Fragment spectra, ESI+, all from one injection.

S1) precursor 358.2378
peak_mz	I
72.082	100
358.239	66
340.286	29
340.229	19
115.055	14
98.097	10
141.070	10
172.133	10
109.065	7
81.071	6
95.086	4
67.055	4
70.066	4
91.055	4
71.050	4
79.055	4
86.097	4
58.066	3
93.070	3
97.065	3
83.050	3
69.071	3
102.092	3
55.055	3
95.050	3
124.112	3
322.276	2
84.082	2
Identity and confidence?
Likely formula C22H31NO3 ([M+H]+, ion C22H32NO3+). Estimated probability 0.84. CE 27.5.
Fragment ions: 67.055 C5H7+; 72.082 C4H10N+; 81.071 C6H9+; 95.086 C7H11+; 98.097 C6H12N+; 109.065 C7H9O+; 115.055 C9H7+; 141.070 C11H9+; 172.133 C9H18NO2+; 340.229 C22H30NO2+; 358.239 precursor

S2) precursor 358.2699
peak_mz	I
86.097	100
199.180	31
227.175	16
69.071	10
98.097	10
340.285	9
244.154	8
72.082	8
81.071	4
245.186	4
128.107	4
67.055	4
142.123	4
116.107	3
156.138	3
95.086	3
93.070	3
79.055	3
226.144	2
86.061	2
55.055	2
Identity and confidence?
Likely formula C18H35N3O4 ([M+H]+, ion C18H36N3O4+). Estimated probability 0.93. CE 27.5.
Fragment ions: 69.071 C5H9+; 72.082 C4H10N+; 81.071 C6H9+; 86.097 C5H12N+; 98.097 C6H12N+; 199.180 C11H23N2O+; 227.175 C12H23N2O2+; 244.154 C12H22NO4+; 245.186 C12H25N2O3+
Chance of each structure for C18H35N3O4 [M+H]+: Leu-leu-leu, CC(C)CC(N)C(=O)NC(CC(C)C)C(=O)NC(CC(C)C)C(=O)O 0.15; Ile-Ile-Ile, CCC(C)C(N)C(=O)NC(C(=O)NC(C(=O)O)C(C)CC)C(C)CC 0.04; other 0.81

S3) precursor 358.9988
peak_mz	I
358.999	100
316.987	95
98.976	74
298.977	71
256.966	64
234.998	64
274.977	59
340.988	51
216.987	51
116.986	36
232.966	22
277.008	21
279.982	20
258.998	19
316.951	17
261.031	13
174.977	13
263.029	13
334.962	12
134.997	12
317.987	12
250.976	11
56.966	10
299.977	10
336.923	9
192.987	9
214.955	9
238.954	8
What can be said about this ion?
Likely inorganic or metal-containing ion. Estimated probability 0.80. CE 27.5.

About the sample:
Species named by the depositors: Pinellia ternata
Mass spectrometer: Q Exactive
Dataset: Reference metabolome of Pinellia ternata, several tissues, redundant spectra removed
